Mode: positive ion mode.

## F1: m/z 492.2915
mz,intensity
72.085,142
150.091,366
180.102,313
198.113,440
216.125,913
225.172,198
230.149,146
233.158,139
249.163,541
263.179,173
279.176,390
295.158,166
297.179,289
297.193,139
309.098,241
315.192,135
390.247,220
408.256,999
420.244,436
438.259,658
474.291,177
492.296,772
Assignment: Precursor loses 3 H2O to 438.259. Eluted at 9.0 min.

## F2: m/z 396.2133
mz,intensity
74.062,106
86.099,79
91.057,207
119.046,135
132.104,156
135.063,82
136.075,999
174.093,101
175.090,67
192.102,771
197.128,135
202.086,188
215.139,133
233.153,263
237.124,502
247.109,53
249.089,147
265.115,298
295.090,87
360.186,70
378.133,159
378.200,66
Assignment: Tentatively Tyr-Leu-Thr, CC(C)CC(NC(=O)C(N)Cc1ccc(O)cc1)C(=O)NC(C(=O)O)C(C)O or a related isomer (C19H29N3O6, [M+H]+). Eluted at 9.0 min.
Peak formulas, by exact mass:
  378.200: C19H28N3O5+ loss of H2O
  249.089: C12H13N2O4+
  247.109: C13H15N2O3+
  237.124: C12H17N2O3+
  233.153: C15H21O2+
  215.139: C10H19N2O3+
  202.086: C12H12NO2+
  197.128: C10H17N2O2+
  192.102: C11H14NO2+
  136.075: C8H10NO+
  119.046: C3H7N2O3+

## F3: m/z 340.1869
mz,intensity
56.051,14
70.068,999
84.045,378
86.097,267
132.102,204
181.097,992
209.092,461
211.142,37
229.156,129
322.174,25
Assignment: The ion is C16H26N3O5+. Eluted at 8.9 min.
Peak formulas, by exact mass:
  229.156: C11H21N2O3+
  209.092: C10H13N2O3+
  181.097: C9H13N2O2+
  132.102: C6H14NO2+
  86.097: C5H12N+
  84.045: C4H6NO+

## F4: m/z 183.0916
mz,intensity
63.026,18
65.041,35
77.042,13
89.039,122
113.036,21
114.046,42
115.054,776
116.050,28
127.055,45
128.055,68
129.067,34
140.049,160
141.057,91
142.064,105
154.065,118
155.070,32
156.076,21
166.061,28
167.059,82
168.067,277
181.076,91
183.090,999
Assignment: Candidate ion formulas, none certain: C12H11N2+ (score 0.97, explains 70%). Top candidate: [M+H]+ of C12H10N2. Under C12H11N2+: fragments: 154.065 C11H8N+, 142.064 C10H8N+, 140.049 C10H6N+, 127.055 C10H7+, 115.054 C9H7+, 89.039 C7H5+. Eluted at 9.0 min.

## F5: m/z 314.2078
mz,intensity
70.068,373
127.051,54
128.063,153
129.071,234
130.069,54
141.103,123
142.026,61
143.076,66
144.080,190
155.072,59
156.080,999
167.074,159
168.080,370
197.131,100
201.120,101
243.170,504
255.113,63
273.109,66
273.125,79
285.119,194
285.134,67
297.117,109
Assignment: Best ion formula, uncertain: C15H28N3O4+. This scan alone may not settle the call. Eluted at 8.9 min.
Peak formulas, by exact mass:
  243.170: C12H23N2O3+ loss of C3H5NO
  168.080: C12H10N+
  156.080: C11H10N+
  144.080: C10H10N+
  141.103: C7H13N2O+
  129.071: C10H9+
  128.063: C10H8+•
  127.051: C5H7N2O2+

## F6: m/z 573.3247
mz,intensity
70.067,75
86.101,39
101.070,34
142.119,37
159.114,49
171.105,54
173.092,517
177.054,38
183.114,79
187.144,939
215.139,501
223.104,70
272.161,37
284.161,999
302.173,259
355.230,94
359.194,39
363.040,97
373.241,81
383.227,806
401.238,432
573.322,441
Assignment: Ion C25H45N6O9+, likely [M+H]+ of C25H44N6O9; structure open. Eluted at 8.9 min.
Peak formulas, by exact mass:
  573.322: C25H45N6O9+ precursor
  373.241: C12H33N6O7+
  355.230: C12H31N6O6+
  284.161: C13H22N3O4+
  223.104: C6H15N4O5+
  215.139: C10H19N2O3+
  187.144: C9H19N2O2+
  183.114: C9H15N2O2+
  173.092: C7H13N2O3+
  159.114: C7H15N2O2+

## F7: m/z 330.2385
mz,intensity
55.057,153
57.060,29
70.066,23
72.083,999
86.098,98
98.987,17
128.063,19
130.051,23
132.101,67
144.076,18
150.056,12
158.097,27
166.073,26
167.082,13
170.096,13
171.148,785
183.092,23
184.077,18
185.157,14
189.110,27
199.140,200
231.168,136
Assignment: Best ion formula, uncertain: C16H32N3O4+. The call may need more than this one scan. Some main peaks are unassigned, so the spectrum may be mixed. Eluted at 8.9 min.

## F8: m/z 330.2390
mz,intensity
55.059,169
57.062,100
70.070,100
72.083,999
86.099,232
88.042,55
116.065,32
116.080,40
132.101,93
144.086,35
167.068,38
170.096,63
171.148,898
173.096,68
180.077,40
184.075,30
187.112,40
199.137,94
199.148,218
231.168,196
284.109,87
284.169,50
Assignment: Best ion formula, uncertain: C16H32N3O4+. The call may need more than this one scan. Eluted at 8.9 min.

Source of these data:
Source given for the study: vinegar
Acquired on: Agilent 5977B,  TripleTOF5600
Material: commercial vinegar
Title: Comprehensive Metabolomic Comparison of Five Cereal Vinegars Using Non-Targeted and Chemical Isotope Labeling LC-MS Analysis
